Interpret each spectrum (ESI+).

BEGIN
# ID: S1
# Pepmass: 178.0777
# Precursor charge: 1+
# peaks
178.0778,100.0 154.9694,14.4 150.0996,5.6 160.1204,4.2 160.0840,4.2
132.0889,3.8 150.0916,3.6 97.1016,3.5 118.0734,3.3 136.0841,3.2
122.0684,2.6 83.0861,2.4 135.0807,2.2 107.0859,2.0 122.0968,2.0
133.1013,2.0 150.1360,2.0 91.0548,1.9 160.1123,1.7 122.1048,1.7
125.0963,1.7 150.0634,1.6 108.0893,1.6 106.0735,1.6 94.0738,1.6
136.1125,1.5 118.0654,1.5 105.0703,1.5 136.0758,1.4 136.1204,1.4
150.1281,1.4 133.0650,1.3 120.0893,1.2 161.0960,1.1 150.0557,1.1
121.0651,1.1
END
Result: No formula scored well. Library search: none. It comes off at 9.8 min.

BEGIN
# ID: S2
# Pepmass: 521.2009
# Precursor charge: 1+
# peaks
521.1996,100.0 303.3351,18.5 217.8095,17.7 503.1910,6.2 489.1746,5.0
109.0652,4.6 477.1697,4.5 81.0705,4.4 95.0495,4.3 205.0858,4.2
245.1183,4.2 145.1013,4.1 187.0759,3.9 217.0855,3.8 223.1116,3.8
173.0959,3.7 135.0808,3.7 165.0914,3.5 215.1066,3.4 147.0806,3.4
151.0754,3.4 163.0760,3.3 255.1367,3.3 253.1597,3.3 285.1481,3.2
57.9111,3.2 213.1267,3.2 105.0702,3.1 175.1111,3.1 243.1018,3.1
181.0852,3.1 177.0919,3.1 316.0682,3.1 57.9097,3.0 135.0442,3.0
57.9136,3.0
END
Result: Neutral losses: H2O to 503.1910. Fragments with one fitting formula: 145.1013 C11H13+, 135.0808 C9H11O+, 109.0652 C7H9O+, 105.0702 C8H9+, 95.0495 C6H7O+, 81.0705 C6H9+. No formula scored well. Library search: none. It comes off at 9.3 min.

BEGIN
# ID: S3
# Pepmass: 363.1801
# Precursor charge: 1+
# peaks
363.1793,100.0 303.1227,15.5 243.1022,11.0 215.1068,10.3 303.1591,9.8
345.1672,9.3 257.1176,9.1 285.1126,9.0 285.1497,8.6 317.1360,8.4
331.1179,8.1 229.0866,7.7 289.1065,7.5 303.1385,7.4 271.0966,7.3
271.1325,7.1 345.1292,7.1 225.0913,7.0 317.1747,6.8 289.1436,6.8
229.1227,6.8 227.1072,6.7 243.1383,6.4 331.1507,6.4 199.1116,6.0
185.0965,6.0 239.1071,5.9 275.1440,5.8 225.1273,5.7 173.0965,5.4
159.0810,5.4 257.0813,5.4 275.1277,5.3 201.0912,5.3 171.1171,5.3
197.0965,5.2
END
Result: C20H27O6+; most likely C20H26O6 as [M+H]+. No structure assigned. Confidence 0.84. It comes off at 9.4 min.
Fragment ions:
159.0810 C11H11O+
171.1171 C13H15+
173.0965 C12H13O+
185.0965 C13H13O+
197.0965 C14H13O+
199.1116 C14H15O+
201.0912 C13H13O2+
215.1068 C14H15O2+
225.1273 C16H17O+
227.1072 C15H15O2+
229.0866 C14H13O3+
229.1227 C15H17O2+
243.1022 C15H15O3+
243.1383 C16H19O2+
257.1176 C16H17O3+
275.1277 C16H19O4+ loss of C4H8O2
285.1126 C17H17O4+ loss of C3H10O2
285.1497 C18H21O3+ loss of C2H6O3
289.1436 C17H21O4+ loss of C3H6O2
303.1227 C17H19O5+ loss of C3H8O
303.1591 C18H23O4+ loss of C2H4O2
317.1747 C19H25O4+ loss of CH2O2
363.1793 precursor

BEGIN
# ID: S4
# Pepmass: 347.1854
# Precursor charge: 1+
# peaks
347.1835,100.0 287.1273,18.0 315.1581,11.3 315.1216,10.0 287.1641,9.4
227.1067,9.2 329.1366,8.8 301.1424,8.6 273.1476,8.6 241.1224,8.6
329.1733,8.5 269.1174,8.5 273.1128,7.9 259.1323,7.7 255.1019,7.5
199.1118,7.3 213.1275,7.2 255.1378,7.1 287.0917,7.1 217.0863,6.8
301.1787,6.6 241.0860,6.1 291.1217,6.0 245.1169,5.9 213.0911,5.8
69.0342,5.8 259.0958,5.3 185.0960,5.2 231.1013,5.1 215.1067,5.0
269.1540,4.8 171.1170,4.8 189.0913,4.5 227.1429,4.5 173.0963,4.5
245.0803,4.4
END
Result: Neutral losses: C2H4O2 to 287.1641. Fragments with one fitting formula: 171.1170 C13H15+, 69.0342 C4H5O+. No formula scored well. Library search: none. It comes off at 9.5 min.

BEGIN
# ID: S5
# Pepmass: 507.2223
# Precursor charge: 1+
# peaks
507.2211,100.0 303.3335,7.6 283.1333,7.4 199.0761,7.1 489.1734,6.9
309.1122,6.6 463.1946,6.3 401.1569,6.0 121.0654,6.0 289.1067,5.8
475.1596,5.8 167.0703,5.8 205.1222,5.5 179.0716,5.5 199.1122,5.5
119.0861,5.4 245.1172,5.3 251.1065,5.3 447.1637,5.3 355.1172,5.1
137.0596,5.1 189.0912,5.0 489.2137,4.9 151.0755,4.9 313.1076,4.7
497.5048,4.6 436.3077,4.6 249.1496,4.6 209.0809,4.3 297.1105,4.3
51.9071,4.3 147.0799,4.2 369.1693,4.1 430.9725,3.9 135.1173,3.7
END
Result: Tentative composition C26H35O10+. It comes off at 9.3 min.

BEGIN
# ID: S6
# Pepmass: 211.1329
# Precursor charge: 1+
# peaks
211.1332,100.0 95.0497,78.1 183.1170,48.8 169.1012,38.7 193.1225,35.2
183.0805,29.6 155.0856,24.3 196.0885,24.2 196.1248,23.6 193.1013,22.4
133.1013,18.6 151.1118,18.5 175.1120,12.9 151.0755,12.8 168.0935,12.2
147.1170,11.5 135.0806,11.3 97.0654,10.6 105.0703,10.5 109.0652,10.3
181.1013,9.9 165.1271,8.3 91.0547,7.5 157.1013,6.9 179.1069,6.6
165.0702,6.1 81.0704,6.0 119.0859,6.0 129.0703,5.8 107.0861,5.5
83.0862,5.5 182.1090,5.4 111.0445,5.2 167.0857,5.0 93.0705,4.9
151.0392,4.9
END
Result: C12H19O3+; most likely C12H18O3 as [M+H]+. No structure assigned. Confidence 0.78. It comes off at 9.4 min.
Fragment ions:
81.0704 C6H9+
83.0862 C6H11+
91.0547 C7H7+
93.0705 C7H9+
95.0497 C6H7O+
97.0654 C6H9O+
105.0703 C8H9+
107.0861 C8H11+
109.0652 C7H9O+
111.0445 C6H7O2+
119.0859 C9H11+ loss of C3H8O3
129.0703 C10H9+ loss of C2H10O3
133.1013 C10H13+ loss of C2H6O3
135.0806 C9H11O+ loss of C3H8O2
147.1170 C11H15+ loss of CH2O2 + H2O
151.0755 C9H11O2+ loss of C3H8O
151.1118 C10H15O+ loss of C2H4O2
157.1013 C12H13+ loss of 3 H2O
165.1271 C11H17O+ loss of CH2O2
175.1120 C12H15O+ loss of 2 H2O
179.1069 C11H15O2+ loss of CH4O
193.1225 C12H17O2+ loss of H2O
211.1332 precursor

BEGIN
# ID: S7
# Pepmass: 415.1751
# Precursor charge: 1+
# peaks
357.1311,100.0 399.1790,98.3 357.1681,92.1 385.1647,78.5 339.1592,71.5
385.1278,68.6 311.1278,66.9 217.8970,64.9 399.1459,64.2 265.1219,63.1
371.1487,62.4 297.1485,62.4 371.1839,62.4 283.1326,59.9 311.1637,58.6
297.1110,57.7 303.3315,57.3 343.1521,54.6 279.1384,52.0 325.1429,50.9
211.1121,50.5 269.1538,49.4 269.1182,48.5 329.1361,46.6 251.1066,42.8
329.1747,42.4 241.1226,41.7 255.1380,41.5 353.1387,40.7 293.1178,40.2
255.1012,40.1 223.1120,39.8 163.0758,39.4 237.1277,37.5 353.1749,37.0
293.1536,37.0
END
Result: Tentative composition C23H27O7+. Confidence 0.56. It comes off at 9.2 min.
Fragment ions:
163.0758 C10H11O2+
211.1121 C15H15O+
223.1120 C16H15O+
237.1277 C17H17O+
241.1226 C16H17O2+
251.1066 C17H15O2+
255.1380 C17H19O2+
269.1182 C17H17O3+
269.1538 C18H21O2+
279.1384 C19H19O2+
293.1178 C19H17O3+
293.1536 C20H21O2+
297.1485 C19H21O3+
311.1278 C19H19O4+
329.1747 C20H25O4+ loss of C3H2O3
339.1592 C21H23O4+ loss of C2H4O3
353.1387 C21H21O5+ loss of C2H6O2
353.1749 C22H25O4+ loss of CH2O3
371.1487 C21H23O6+ loss of C2H4O
385.1647 C22H25O6+ loss of CH2O
399.1459 C22H23O7+ loss of CH4

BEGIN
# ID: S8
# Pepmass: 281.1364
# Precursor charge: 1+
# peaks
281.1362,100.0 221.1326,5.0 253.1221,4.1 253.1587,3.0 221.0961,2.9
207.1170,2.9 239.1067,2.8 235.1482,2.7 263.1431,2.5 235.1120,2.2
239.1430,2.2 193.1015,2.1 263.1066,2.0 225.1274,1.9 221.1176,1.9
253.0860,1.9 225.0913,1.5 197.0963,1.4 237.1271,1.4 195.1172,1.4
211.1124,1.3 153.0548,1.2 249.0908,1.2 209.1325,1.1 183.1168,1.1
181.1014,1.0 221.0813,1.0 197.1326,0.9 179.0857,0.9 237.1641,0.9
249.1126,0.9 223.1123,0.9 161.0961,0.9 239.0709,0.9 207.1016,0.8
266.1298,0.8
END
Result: No formula scored well. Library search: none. It comes off at 9.6 min.

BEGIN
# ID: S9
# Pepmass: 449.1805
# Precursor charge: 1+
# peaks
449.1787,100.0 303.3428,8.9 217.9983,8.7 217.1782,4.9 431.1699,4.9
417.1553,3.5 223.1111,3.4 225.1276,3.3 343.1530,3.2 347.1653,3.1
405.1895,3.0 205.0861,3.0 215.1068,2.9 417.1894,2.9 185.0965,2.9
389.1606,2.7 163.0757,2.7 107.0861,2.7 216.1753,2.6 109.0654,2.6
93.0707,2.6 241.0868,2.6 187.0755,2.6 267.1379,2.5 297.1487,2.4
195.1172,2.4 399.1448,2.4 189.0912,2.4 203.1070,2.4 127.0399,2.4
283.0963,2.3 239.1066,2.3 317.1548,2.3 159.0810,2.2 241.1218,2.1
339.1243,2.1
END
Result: Neutral losses: CH4O to 417.1553, C2H4O2 to 389.1606. Fragments with one fitting formula: 127.0399 C6H7O3+, 109.0654 C7H9O+, 107.0861 C8H11+, 93.0707 C7H9+. No formula scored well. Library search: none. It comes off at 9.7 min.

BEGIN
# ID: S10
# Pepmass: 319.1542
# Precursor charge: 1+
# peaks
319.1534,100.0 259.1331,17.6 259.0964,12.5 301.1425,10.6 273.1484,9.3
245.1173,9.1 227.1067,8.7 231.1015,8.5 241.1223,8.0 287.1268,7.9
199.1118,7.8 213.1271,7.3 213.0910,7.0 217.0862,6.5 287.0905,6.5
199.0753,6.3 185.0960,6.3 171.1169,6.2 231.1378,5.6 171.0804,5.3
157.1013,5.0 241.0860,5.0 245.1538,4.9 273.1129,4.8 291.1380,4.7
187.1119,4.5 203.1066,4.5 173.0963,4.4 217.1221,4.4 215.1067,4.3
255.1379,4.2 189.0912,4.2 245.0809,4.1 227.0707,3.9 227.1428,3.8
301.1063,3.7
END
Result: C18H23O5+; most likely C18H22O5 as [M+H]+. No structure assigned. Confidence 0.77. It comes off at 9.5 min.
Fragment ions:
157.1013 C12H13+
171.0804 C12H11O+
171.1169 C13H15+
173.0963 C12H13O+
185.0960 C13H13O+
187.1119 C13H15O+
189.0912 C12H13O2+
199.0753 C13H11O2+
199.1118 C14H15O+
203.1066 C13H15O2+
213.0910 C14H13O2+
213.1271 C15H17O+
215.1067 C14H15O2+
217.0862 C13H13O3+
217.1221 C14H17O2+
227.1067 C15H15O2+ loss of C3H8O3
227.1428 C16H19O+ loss of C2H4O4
231.1015 C14H15O3+ loss of C4H8O2
231.1378 C15H19O2+ loss of C3H4O3
241.0860 C15H13O3+ loss of C3H10O2
241.1223 C16H17O2+ loss of C2H6O3
245.0809 C14H13O4+ loss of C4H10O
245.1173 C15H17O3+ loss of C3H6O2
245.1538 C16H21O2+ loss of C2H2O3
255.1379 C17H19O2+ loss of CH2O2 + H2O
259.0964 C15H15O4+ loss of C3H8O
259.1331 C16H19O3+ loss of C2H4O2
273.1129 C16H17O4+ loss of C2H6O
273.1484 C17H21O3+ loss of CH2O2
319.1534 precursor

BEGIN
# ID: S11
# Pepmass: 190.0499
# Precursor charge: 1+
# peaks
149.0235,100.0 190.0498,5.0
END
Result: Tentative composition C10H8NO3+. This spectrum alone may not be enough to confirm it. Confidence 0.83. It comes off at 9.7 min.
Fragment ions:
149.0235 C8H5O3+ loss of C2H3N
190.0498 precursor

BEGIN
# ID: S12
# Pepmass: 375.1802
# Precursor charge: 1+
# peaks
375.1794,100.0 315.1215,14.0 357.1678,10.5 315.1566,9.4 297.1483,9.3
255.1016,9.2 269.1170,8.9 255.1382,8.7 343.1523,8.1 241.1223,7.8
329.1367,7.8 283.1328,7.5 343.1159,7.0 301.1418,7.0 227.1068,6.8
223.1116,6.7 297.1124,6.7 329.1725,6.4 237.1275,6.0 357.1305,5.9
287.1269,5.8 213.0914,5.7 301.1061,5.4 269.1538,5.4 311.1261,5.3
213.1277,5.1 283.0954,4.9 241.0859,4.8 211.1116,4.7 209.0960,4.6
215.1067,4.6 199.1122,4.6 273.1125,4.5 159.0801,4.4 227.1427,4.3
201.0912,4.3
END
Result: Ion formula C21H27O6+; adduct and structure open. A better scan would help confirm this. It comes off at 9.4 min.

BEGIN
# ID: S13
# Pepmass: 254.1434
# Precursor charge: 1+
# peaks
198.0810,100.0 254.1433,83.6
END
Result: [M+H]+ of C11H19N5S, probably Irgarol, CSc1nc(NC2CC2)nc(NC(C)(C)C)n1. Likely class: Triazines. Confidence 0.73. It comes off at 9.7 min.
Fragment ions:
198.0810 C7H12N5S+ (piece *Nc1nc(NC2CC2)nc(SC)n1)
254.1433 precursor
Candidates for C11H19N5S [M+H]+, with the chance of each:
Irgarol, CSc1nc(NC2CC2)nc(NC(C)(C)C)n1, p=0.73
none of these, p=0.27

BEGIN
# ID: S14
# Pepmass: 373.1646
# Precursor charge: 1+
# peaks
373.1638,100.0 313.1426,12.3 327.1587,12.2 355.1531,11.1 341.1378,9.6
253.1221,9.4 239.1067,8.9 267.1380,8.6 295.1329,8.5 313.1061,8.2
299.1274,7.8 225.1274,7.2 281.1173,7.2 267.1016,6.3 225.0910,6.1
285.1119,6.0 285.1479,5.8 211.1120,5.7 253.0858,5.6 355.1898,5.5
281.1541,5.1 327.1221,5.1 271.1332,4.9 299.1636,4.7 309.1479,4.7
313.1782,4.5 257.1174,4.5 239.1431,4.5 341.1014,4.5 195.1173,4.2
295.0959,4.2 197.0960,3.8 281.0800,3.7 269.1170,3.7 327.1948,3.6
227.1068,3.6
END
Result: Tentative composition C21H25O6+. It comes off at 9.3 min.

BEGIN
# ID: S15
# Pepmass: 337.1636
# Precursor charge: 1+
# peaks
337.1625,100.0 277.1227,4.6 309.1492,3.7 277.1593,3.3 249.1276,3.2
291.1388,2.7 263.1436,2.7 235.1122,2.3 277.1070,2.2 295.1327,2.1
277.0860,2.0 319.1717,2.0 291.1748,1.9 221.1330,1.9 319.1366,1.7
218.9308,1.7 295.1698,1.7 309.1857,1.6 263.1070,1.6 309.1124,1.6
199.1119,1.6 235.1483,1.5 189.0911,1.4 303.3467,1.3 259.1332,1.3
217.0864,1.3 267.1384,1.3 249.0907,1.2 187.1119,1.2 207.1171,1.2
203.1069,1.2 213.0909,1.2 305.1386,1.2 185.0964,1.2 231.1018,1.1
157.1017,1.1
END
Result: Neutral losses: CH4O to 305.1386, C6H12O6 to 157.1017. Fragments with one fitting formula: 157.1017 C12H13+. No formula scored well. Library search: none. It comes off at 9.8 min.

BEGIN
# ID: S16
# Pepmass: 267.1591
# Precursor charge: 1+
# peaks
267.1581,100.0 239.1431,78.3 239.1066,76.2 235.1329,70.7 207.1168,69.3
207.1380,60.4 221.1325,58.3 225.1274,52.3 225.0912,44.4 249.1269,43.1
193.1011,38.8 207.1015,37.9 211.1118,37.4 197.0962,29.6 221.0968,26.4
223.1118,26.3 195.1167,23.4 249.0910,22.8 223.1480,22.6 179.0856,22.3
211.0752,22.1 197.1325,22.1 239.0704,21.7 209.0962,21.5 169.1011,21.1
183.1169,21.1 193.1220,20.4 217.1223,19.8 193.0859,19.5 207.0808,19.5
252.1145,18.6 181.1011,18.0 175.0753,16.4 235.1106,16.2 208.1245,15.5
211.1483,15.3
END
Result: Tentative composition C15H23O4+. Another ion of the same compound would help confirm this. It comes off at 9.5 min.

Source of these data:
Listed for the study as a whole: Synechococcus, environmental samples
Mass spectrometer: Orbitrap QExactive HF
Preparation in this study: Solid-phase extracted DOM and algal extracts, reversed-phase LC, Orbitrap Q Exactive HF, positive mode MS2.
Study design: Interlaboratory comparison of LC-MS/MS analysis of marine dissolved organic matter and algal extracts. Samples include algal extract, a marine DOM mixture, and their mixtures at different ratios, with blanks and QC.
Material: marine DOM
Title: DOM Interlab-LCMS 2021 - lab15
